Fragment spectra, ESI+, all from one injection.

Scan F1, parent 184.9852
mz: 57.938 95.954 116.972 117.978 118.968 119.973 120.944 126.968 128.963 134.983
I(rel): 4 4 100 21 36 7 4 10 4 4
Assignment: Reads as inorganic or metal-containing ion. Observed at 696 s.

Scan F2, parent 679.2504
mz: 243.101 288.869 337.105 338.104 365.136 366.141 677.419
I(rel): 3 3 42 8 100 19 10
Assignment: Tentative formulas, best first: C38H40NaO10+ (84% of fragment height); C29H43O18+ (84% of fragment height); C40H39O10+ (84% of fragment height). Observed at 708 s.

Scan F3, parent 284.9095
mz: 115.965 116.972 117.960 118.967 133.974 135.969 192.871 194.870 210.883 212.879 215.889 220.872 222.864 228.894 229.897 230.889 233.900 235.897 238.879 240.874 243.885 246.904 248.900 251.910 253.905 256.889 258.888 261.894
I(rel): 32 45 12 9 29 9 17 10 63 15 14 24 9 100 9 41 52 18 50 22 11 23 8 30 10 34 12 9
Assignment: Reads as inorganic or metal-containing ion. Observed at 721 s.

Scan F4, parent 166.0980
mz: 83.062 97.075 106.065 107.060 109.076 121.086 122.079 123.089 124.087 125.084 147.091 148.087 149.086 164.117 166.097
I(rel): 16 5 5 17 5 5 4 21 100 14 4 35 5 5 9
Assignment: Neutral losses: H2O to 148.087, C2H2O to 124.087. Assigned ions: 148.087 C8H10N3+, 124.087 C6H10N3+, 107.060 C6H7N2+, 83.062 C4H7N2+. Likely formula C8H11N3O ([M+H]+, ion C8H12N3O+). Observed at 729 s.
Chance of each structure for C8H11N3O [M+H]+: N-(2,4-diaminophenyl)acetamide, CC(=O)Nc1ccc(N)cc1N 0.06; CC(=O)Nc1ccc(C)c(N)n1 (in silico) 0.05; CC(=O)Nc1nc(N)ccc1C (in silico) 0.04; CC(=O)Nc1cc(C)cc(N)n1 (in silico) 0.04; other 0.81

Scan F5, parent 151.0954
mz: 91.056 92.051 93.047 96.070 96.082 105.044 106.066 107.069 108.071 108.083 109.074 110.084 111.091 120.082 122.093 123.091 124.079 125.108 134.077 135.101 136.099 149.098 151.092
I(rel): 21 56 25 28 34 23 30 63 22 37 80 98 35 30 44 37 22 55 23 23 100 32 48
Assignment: By mass alone: 135.101 C6H15O3+, 107.069 C4H11O3+. Observed at 729 s.

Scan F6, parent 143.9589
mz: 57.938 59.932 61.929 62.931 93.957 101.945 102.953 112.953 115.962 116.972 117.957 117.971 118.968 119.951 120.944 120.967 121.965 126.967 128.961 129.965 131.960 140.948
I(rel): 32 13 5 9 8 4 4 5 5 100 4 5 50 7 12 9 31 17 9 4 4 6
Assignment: Reads as inorganic or metal-containing ion. Observed at 732 s.

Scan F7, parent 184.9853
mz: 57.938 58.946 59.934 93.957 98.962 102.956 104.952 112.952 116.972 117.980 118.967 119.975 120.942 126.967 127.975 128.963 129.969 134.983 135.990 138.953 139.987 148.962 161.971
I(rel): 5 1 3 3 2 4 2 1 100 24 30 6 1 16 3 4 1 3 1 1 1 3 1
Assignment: Reads as inorganic or metal-containing ion. Observed at 732 s.

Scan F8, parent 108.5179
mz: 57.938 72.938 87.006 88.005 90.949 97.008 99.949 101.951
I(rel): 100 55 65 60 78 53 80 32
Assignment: Reads as inorganic or metal-containing ion. This scan alone may not settle the call. Observed at 734 s.

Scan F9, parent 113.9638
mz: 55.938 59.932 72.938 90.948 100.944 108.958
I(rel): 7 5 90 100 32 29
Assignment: Reads as inorganic or metal-containing ion. Observed at 742 s.

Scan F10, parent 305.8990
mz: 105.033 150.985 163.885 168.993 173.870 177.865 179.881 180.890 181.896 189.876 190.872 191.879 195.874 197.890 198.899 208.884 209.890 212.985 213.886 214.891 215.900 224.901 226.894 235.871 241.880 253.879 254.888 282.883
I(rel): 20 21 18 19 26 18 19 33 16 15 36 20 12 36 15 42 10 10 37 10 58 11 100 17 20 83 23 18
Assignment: Reads as inorganic or metal-containing ion. Observed at 744 s.

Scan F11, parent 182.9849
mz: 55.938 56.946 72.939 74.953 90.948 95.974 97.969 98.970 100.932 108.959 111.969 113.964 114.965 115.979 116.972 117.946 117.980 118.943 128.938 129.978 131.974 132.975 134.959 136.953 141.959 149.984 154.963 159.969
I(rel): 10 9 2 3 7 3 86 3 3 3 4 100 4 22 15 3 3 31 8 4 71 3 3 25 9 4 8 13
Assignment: Reads as inorganic or metal-containing ion. Observed at 744 s.

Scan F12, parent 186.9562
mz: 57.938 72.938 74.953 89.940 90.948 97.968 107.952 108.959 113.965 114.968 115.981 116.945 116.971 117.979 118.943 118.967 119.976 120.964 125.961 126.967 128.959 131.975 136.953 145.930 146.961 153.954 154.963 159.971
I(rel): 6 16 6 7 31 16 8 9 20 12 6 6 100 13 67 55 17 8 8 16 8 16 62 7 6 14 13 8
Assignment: Reads as inorganic or metal-containing ion. Observed at 747 s.

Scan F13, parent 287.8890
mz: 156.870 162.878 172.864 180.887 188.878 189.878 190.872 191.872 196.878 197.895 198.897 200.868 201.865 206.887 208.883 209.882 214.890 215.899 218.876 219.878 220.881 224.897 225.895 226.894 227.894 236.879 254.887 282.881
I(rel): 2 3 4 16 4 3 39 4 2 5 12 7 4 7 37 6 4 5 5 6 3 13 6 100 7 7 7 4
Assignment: Reads as inorganic or metal-containing ion. Observed at 749 s.

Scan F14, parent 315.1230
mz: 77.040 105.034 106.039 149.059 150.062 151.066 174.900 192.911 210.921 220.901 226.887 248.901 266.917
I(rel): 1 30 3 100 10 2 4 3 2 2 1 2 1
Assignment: Peaks explained: 149.059 C9H9O2+, 105.034 C7H5O+. [M+H]+ of C18H18O5; probably Diethylene glycol dibenzoate, O=C(OCCOCCOC(=O)c1ccccc1)c1ccccc1 or a near isomer. Observed at 751 s.
Chance of each structure for C18H18O5 [M+H]+: Diethylene glycol dibenzoate, O=C(OCCOCCOC(=O)c1ccccc1)c1ccccc1 0.42; other 0.58

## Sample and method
MS platform: maXis
Sample metadata: method: C18 RP-UPLC maXis Impact positive mode; run type: blank
MassIVE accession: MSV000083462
